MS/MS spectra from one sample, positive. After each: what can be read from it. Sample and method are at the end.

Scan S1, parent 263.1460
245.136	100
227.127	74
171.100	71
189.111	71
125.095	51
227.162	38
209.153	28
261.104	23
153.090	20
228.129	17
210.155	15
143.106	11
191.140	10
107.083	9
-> Losses from the precursor: H2O to 245.136. Best ion formula, uncertain: C12H23O6+. Retention 3.0 min.

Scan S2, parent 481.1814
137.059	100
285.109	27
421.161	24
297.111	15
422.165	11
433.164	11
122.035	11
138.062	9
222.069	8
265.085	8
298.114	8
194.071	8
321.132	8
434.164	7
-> Losses from the precursor: C2H4O2 to 421.161. Best ion formula, uncertain: C27H29O8+. This scan alone may not settle the call. Retention 3.0 min.

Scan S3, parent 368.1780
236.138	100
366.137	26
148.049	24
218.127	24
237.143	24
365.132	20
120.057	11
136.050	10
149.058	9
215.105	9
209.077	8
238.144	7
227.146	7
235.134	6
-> Losses from the precursor: C5H8O4 to 236.138. Ion C17H26N3O6+, likely [M+H]+ of C17H25N3O6; structure open. This scan alone may not settle the call. Retention 3.0 min.
Structure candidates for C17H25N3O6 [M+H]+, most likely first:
CCCCCC(O)c1cnc2ccn(C3OC(CO)C(O)C3O)c(=O)n12 (in silico), p=0.11
other, p=0.89

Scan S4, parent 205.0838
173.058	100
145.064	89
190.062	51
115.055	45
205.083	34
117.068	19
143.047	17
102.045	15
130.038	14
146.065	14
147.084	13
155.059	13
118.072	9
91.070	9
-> Losses from the precursor: CH4O to 173.058. Best ion formula, uncertain: C12H13O3+. Retention 3.0 min.

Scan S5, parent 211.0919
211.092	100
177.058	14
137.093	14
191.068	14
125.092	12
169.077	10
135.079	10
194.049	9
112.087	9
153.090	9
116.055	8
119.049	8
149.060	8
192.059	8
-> Losses from the precursor: C2H2O3 to 137.093, C3H2O3 to 125.092. The ion is C9H16NaO4+. This ion alone may not settle the call. Retention 3.0 min.

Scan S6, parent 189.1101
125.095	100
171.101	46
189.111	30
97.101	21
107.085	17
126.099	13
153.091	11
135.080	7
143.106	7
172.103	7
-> Ion C9H17O4+, likely [M+H]+ of C9H16O4; structure open. Retention 3.0 min.

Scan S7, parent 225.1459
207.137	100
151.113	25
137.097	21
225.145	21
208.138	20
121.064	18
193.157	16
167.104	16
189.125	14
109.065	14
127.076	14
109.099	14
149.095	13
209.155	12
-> Losses from the precursor: 2 H2O to 189.125. Ion C13H21O3+, likely [M+H]+ of C13H20O3; structure open. This scan alone may not settle the call. Retention 3.1 min.

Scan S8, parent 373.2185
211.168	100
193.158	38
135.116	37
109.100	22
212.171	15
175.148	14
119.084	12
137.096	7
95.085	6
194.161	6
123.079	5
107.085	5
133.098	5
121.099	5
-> Tentatively CC1=C(CCC(C)OC2OC(CO)C(O)C(O)C2O)C(C)(C)CC(=O)C1 or a related isomer (C19H32O7, [M+H]+). Class: Fatty Acyls. Retention 3.1 min.
Structure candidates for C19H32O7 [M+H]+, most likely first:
CC1=C(CCC(C)OC2OC(CO)C(O)C(O)C2O)C(C)(C)CC(=O)C1, p=0.55
other, p=0.45

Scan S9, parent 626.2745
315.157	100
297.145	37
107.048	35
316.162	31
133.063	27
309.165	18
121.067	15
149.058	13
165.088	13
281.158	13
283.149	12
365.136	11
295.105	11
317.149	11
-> Ion C30H44NO13+, likely [M+NH4]+ of C30H40O13; structure open. Retention 3.1 min.
Structure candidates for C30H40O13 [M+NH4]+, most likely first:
O=C(CCc1ccc(O)cc1)CC(CCc1ccc(O)cc1)OC1OC(COC2OC(CO)C(O)C2O)C(O)C(O)C1O, p=0.21
O=C(CCc1ccc(O)cc1)CC(CCc1ccc(O)cc1)OC1OC(COC2OCC(O)(CO)C2O)C(O)C(O)C1O, p=0.14
O=C(CCc1ccc(O)cc1)CC(CCc1ccc(O)cc1)OC1OCC(O)C(OC2OC(CO)C(O)C(O)C2O)C1O, p=0.09
O=C(CCc1ccc(O)cc1)CC(CCc1ccc(O)cc1)OC1OC(CO)C(O)C(O)C1OC1OCC(O)(CO)C1O, p=0.03
other, p=0.53

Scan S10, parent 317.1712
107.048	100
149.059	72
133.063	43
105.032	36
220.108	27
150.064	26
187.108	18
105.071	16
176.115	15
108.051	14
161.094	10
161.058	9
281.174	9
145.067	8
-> Best ion formula, uncertain: C19H25O4+. This scan alone may not settle the call. Retention 3.1 min.

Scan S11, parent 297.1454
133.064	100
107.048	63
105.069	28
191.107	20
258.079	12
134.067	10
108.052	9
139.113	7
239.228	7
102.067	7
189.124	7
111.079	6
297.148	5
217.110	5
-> Best ion formula, uncertain: C19H21O3+. This scan alone may not settle the call. Retention 3.2 min.

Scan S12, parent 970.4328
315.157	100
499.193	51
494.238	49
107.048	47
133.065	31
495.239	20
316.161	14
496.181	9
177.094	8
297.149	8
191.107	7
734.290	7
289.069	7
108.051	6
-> Tentatively O=C(CCc1ccc(O)cc1)CC(CCc1ccc(O)cc1)OC1OC(CO)C(O)C(O)C1O or a related isomer (C25H32O9, [2M+NH4]+). Class: Diarylheptanoids. This ion alone may not settle the call. Retention 3.2 min.

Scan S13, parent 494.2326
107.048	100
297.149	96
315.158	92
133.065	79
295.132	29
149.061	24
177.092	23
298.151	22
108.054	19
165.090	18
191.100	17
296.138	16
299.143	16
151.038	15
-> Tentatively O=C(CCc1ccc(O)cc1)CC(CCc1ccc(O)cc1)OC1OC(CO)C(O)C(O)C1O or a related isomer (C25H32O9, [M+NH4]+). Class: Diarylheptanoids. Retention 3.2 min.
Structure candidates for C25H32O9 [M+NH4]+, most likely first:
O=C(CCc1ccc(O)cc1)CC(CCc1ccc(O)cc1)OC1OC(CO)C(O)C(O)C1O, p=0.55
other, p=0.45

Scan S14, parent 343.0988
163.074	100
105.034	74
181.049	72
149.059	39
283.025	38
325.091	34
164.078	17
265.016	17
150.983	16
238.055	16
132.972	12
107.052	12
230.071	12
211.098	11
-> Ion C15H19O9+, likely [M+H-H2O]+ of C15H20O10; structure open. This scan alone may not settle the call. Retention 3.2 min.
Structure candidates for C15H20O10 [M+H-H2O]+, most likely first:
COc1cc(C(=O)OCC2OC(O)C(O)C(O)C2O)cc(OC)c1O, p=0.38
Benzoic acid + 1O, 2MeO, O-Hex, COc1cc(C(=O)OC2OC(CO)C(O)C(O)C2O)cc(OC)c1O, p=0.07
COc1cc(C(=O)OC2C(O)OC(CO)C(O)C2O)cc(OC)c1O, p=0.03
COc1cc(C(=O)OCC(O)C(O)C(O)C(O)C=O)cc(OC)c1O (in silico), p=0.03
other, p=0.49

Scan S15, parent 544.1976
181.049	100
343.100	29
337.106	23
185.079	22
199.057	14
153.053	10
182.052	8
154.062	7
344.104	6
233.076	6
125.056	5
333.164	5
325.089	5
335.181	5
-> Best ion formula, uncertain: C24H34NO13+. This scan alone may not settle the call. Retention 3.2 min.
Structure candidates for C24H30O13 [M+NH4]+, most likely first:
COc1cc(C(=O)OCC2OC(Oc3cc(OC)c(OC)c(OC)c3)C(O)C(O)C2O)cc(OC)c1O, p=0.13
other, p=0.87

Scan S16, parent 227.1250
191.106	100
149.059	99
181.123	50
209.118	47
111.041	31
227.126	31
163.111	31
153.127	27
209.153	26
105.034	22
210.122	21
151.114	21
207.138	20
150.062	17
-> Best ion formula, uncertain: C12H19O4+. This scan alone may not settle the call. Retention 3.3 min.

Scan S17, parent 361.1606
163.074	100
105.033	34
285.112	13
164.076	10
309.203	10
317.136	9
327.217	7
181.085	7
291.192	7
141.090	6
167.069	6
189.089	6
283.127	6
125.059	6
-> Best ion formula, uncertain: C20H25O6+. This scan alone may not settle the call. Retention 3.3 min.

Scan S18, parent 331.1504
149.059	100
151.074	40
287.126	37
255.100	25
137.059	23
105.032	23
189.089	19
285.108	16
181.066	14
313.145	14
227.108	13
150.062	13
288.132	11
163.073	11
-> Losses from the precursor: C2H6O to 285.108. Best ion formula, uncertain: C19H23O5+. This scan alone may not settle the call. Retention 3.3 min.

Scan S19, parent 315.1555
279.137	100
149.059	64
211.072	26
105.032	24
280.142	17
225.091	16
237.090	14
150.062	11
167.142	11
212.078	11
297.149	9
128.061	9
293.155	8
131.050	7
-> Probably not a sample metabolite as such: calcium adduct ion, CaC13H27N2O4+. Retention 3.4 min.

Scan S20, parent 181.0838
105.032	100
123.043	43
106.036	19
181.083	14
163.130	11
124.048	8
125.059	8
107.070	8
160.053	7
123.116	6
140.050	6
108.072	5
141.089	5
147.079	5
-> Ion C10H13O3+, likely [M+H]+ of C10H12O3; structure open. This scan alone may not settle the call. Retention 3.4 min.
Structure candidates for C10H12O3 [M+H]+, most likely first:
2-hydroxypropyl benzoate, CC(O)COC(=O)c1ccccc1, p=0.08
3-hydroxypropyl benzoate, O=C(OCCCO)c1ccccc1, p=0.05
other, p=0.87

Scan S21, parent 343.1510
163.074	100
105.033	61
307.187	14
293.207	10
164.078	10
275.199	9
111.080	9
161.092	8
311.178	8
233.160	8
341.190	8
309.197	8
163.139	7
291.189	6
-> Tentatively Di(propylene glycol) dibenzoate, CC(COCC(C)OC(=O)c1ccccc1)OC(=O)c1ccccc1 or a related isomer (C20H22O5, [M+H]+). Retention 3.4 min.
Structure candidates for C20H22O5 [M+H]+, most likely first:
Di(propylene glycol) dibenzoate, CC(COCC(C)OC(=O)c1ccccc1)OC(=O)c1ccccc1, p=0.43
2-(2-benzoyloxypropoxy)propyl benzoate, CC(COC(=O)c1ccccc1)OCC(C)OC(=O)c1ccccc1, p=0.21
3-(3-benzoyloxypropoxy)propyl benzoate, O=C(OCCCOCCCOC(=O)c1ccccc1)c1ccccc1, p=0.11
other, p=0.25

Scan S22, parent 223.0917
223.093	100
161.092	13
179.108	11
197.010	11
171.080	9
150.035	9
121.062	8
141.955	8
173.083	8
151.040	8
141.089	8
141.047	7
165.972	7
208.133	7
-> The ion is C10H16NaO4+. This ion alone may not settle the call. Retention 3.4 min.

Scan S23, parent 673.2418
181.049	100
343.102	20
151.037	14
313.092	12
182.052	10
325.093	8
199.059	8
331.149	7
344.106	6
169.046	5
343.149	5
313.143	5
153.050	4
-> Ion C34H41O14+, likely [M+H]+ of C34H40O14; structure open. Class: Tannins. Retention 3.4 min.

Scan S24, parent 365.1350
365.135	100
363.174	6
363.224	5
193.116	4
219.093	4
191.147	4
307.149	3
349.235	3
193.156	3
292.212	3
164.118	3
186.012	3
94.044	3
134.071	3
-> Best ion formula, uncertain: C20H22NaO5+. This ion alone may not settle the call. Retention 3.5 min.

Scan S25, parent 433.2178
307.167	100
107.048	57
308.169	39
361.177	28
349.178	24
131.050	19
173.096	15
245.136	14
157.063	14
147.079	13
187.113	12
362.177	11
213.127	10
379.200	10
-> Ion C24H33O7+, likely [M+H]+ of C24H32O7; structure open. This scan alone may not settle the call. Retention 3.6 min.

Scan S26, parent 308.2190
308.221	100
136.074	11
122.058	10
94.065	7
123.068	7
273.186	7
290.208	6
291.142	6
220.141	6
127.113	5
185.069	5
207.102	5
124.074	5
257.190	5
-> Losses from the precursor: H2O to 290.208. Best ion formula, uncertain: C18H30NO3+. This scan alone may not settle the call. Retention 3.6 min.

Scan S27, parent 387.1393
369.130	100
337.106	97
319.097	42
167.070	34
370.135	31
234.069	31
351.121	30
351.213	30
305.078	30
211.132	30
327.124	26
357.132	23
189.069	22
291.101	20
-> Losses from the precursor: H2O to 369.130. Best ion formula, uncertain: C21H23O7+. Retention 3.6 min.
Structure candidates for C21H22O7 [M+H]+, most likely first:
COc1cc(C2Oc3c(OC)cc(C=CC=O)cc3C2CO)cc(OC)c1O, p=0.28
other, p=0.72

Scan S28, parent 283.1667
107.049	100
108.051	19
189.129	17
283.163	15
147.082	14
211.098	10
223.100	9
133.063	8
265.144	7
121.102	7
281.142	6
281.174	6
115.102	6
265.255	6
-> Best ion formula, uncertain: C19H23O2+. This scan alone may not settle the call. Retention 3.6 min.

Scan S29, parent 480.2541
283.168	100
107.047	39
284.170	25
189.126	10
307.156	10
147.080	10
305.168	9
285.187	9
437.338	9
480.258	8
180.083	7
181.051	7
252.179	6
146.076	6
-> [M+NH4]+ of C25H34O8; probably OCC1OC(OC(CCCCc2ccc(O)cc2)CCc2ccc(O)cc2)C(O)C(O)C1O or a near isomer. This scan alone may not settle the call. Retention 3.7 min.
Structure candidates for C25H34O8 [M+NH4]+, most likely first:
OCC1OC(OC(CCCCc2ccc(O)cc2)CCc2ccc(O)cc2)C(O)C(O)C1O, p=0.42
OCC1OC(Oc2ccc(CCCCC(O)CCc3ccc(O)cc3)cc2)C(O)C(O)C1O, p=0.03
other, p=0.55

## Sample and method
Organism or sample type: Homo sapiens
Instrument: maXis
Sample metadata: material: skin swab
Study: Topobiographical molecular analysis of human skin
